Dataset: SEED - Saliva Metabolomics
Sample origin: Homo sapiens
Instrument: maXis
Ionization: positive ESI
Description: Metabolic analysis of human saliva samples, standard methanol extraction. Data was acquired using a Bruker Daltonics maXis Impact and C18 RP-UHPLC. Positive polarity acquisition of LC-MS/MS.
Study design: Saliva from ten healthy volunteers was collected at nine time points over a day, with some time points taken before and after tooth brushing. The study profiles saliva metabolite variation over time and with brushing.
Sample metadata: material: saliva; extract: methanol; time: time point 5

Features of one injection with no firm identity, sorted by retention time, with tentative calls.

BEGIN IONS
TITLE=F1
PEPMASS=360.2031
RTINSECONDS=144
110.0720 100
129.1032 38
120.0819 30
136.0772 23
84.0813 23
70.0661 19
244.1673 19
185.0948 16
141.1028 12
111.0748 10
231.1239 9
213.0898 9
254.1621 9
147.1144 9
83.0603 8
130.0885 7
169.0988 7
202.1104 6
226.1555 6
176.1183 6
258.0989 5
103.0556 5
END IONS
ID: Formula candidates: C16H31N3O4P+ (score 0.13, explains 96%). By mass alone: 84.0813 C5H10N+, 70.0661 C4H8N+.

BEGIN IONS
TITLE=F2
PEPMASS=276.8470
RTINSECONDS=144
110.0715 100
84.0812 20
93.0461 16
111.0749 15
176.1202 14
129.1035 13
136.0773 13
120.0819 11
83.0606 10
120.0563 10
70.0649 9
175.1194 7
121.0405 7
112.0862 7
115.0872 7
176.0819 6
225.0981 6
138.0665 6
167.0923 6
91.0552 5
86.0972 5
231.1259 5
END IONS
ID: By mass alone: 70.0649 C4H8N+.

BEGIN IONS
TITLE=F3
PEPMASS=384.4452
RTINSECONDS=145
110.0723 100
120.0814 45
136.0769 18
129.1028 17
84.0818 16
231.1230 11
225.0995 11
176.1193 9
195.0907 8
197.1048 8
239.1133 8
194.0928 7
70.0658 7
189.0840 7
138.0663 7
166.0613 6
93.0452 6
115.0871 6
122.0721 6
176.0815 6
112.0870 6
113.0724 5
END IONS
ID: By mass alone: 115.0871 C5H11N2O+, 113.0724 C5H9N2O+, 84.0818 C5H10N+, 70.0658 C4H8N+.

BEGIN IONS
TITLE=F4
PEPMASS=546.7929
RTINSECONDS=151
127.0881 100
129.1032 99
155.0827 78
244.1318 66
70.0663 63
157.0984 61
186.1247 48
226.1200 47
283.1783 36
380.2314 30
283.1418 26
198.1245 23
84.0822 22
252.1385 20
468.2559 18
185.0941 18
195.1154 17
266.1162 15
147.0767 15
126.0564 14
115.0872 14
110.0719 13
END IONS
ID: By mass alone: 127.0881 C6H11N2O+, 126.0564 C6H8NO2+, 115.0872 C5H11N2O+, 84.0822 C5H10N+, 70.0663 C4H8N+.

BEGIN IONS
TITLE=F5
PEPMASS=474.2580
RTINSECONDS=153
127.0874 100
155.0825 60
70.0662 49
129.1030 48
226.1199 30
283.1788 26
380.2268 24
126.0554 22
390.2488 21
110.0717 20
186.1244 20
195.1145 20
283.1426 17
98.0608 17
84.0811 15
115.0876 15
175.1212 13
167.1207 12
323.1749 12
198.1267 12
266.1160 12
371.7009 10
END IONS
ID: By mass alone: 115.0876 C5H11N2O+, 84.0811 C5H10N+, 70.0662 C4H8N+.

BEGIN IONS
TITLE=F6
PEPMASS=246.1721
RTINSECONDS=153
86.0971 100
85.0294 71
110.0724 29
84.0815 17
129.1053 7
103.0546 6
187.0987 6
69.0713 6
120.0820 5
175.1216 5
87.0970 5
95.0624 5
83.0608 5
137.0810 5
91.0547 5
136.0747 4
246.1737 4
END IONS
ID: Formula candidates: C12H24NO4+ (score 0.18, explains 79%). By mass alone: 86.0971 C5H12N+, 85.0294 C4H5O2+, 84.0815 C5H10N+, 69.0713 C5H9+.

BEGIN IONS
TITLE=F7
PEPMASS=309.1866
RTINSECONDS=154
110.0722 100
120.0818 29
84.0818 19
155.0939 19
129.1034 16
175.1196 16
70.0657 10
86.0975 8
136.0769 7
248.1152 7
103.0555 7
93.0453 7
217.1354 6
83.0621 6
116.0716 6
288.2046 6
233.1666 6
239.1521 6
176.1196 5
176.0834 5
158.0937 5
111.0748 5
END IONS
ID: By mass alone: 116.0716 C5H10NO2+, 86.0975 C5H12N+, 84.0818 C5H10N+, 70.0657 C4H8N+.

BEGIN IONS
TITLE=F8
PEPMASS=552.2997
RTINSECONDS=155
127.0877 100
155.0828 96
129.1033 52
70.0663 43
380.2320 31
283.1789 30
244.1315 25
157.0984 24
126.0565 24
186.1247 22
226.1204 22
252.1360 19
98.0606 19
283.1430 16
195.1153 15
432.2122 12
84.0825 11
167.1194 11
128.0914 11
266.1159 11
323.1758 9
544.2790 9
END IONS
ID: By mass alone: 167.1194 C9H15N2O+, 126.0565 C6H8NO2+, 84.0825 C5H10N+, 70.0663 C4H8N+.

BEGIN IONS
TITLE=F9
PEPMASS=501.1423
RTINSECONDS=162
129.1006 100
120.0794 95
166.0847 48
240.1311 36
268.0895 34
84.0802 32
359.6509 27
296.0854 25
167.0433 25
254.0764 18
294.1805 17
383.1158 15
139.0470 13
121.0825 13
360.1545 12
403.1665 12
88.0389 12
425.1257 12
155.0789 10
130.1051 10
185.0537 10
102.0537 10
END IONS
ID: Mass differences fit H3PO4 to 403.1665. By mass alone: 102.0537 C4H8NO2+, 88.0389 C3H6NO2+, 84.0802 C5H10N+.

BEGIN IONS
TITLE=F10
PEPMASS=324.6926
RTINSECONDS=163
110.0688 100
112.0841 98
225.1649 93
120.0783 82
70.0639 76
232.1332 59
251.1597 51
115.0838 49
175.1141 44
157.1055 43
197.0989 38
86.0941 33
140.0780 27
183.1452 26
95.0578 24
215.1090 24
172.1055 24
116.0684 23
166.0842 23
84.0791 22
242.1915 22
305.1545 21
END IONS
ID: By mass alone: 84.0791 C5H10N+, 70.0639 C4H8N+.

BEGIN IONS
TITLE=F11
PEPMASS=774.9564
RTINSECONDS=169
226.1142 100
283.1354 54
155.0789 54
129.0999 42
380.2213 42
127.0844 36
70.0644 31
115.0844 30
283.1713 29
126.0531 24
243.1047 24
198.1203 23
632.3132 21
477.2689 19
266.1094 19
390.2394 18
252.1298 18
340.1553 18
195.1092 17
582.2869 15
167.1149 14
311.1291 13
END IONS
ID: By mass alone: 70.0644 C4H8N+.

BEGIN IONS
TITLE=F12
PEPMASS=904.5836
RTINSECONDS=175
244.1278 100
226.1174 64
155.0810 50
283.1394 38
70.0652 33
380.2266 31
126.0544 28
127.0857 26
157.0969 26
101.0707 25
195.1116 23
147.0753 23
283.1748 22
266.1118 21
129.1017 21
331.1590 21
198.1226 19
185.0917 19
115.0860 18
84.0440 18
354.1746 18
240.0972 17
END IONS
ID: By mass alone: 115.0860 C5H11N2O+, 101.0707 C4H9N2O+, 70.0652 C4H8N+.

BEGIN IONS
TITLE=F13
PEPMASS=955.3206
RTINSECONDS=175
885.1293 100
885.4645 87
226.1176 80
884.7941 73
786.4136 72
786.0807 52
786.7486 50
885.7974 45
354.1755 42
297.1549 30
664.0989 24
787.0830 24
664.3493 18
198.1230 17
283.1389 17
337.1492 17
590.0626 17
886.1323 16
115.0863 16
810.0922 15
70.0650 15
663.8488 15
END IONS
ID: By mass alone: 115.0863 C5H11N2O+, 70.0650 C4H8N+.

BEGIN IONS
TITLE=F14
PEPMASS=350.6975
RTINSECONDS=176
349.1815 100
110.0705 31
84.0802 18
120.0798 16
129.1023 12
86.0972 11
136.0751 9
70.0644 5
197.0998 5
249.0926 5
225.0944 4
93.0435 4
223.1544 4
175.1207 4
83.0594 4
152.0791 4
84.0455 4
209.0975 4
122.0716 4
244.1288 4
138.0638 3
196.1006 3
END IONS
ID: By mass alone: 86.0972 C5H12N+, 84.0802 C5H10N+, 70.0644 C4H8N+.

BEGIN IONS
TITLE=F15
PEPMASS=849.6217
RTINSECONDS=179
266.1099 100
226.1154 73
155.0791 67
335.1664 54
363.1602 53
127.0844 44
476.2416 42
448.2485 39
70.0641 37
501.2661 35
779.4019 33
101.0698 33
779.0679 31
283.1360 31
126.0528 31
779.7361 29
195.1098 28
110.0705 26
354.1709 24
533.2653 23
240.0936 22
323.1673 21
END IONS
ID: By mass alone: 101.0698 C4H9N2O+, 70.0641 C4H8N+.

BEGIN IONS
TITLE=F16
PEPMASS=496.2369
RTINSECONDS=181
136.0746 100 C8H10NO+
202.0804 46 C7H12N3O4+
157.0601 22 C6H9N2O3+
320.1237 19
295.1629 17
185.0540 16
115.0502 14 C4H7N2O2+
188.0694 13 C11H10NO2+
174.0860 12 C6H12N3O3+
137.0782 10
129.1009 8
119.0471 7
167.0442 6 C7H7N2O3+
132.1014 6 C6H14NO2+
86.0949 6 C5H12N+
250.1167 5
365.1438 5 C16H21N4O6+
205.0959 5 C11H13N2O2+
233.0912 5 C12H13N2O3+
110.0699 4 C5H8N3+
203.0842 4
296.1651 4
END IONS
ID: Likely formula C22H33N5O8 ([M+H]+, ion C22H34N5O8+). Likely class: Polypeptides. A better scan would help confirm this.
Ranked candidates for C22H33N5O8 [M+H]+: 6% CCC(C)C(NC(=O)C(Cc1ccc(O)cc1)NC(=O)C(CC(N)=O)NC(=O)C(N)CO)C(=O)O (in silico) | 5% CC(C)CC(NC(=O)C(Cc1ccc(O)cc1)NC(=O)C(CC(N)=O)NC(=O)C(N)CO)C(=O)O (in silico) | 89% other

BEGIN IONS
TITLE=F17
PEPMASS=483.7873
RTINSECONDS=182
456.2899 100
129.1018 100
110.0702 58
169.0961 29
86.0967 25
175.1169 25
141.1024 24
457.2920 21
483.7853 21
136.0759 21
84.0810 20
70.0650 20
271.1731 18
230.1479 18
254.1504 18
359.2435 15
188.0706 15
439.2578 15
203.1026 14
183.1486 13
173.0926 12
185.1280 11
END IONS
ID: By mass alone: 86.0967 C5H12N+, 84.0810 C5H10N+, 70.0650 C4H8N+.

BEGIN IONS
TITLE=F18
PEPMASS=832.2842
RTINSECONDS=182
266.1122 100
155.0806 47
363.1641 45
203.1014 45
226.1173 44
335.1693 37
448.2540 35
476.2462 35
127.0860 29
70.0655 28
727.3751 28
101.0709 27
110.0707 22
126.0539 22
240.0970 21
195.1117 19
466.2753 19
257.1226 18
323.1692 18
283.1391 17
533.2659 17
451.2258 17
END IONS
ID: By mass alone: 101.0709 C4H9N2O+, 70.0655 C4H8N+.

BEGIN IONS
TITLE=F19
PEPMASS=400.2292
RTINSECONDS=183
129.1013 100
110.0703 66 C5H8N3+
215.1376 51 C10H19N2O3+
70.0653 46 C4H8N+
84.0800 44 C5H10N+
86.0973 42 C5H12N+
120.0797 41
244.1268 34 C10H18N3O4+
195.1113 27 C10H15N2O2+
226.1163 27
146.0574 27
84.0439 25 C4H6NO+
188.0681 25
175.1199 21
130.1055 20
72.0807 20 C4H10N+
136.0756 19 C8H10NO+
288.1990 19
181.0936 18 C4H13N4O4+
209.0915 18 C10H13N2O3+
112.0864 16 C5H10N3+
167.1179 14 C9H15N2O+
END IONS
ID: Best ion formula, uncertain: C16H30N7O5+. The call may need more than this one scan.

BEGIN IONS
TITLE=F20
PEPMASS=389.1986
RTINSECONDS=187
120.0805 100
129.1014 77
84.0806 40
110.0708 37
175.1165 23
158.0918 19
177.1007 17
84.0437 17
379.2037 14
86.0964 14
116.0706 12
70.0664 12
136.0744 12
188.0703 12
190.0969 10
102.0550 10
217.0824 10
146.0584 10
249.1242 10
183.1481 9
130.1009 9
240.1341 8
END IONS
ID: By mass alone: 116.0706 C5H10NO2+, 102.0550 C4H8NO2+, 86.0964 C5H12N+, 84.0806 C5H10N+, 70.0664 C4H8N+.

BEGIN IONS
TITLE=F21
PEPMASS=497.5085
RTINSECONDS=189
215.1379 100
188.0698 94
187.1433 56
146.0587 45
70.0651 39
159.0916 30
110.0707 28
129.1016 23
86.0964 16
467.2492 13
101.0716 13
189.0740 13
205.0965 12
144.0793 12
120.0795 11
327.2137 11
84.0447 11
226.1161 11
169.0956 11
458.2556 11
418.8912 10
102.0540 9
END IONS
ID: By mass alone: 102.0540 C4H8NO2+, 101.0716 C4H9N2O+, 86.0964 C5H12N+, 84.0447 C4H6NO+, 70.0651 C4H8N+.

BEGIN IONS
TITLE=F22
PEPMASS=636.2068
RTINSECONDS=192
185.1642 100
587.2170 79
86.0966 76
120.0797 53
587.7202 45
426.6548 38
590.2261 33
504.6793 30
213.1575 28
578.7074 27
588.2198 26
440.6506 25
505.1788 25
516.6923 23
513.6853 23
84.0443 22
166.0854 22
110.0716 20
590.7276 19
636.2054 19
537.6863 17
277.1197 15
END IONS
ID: By mass alone: 86.0966 C5H12N+.
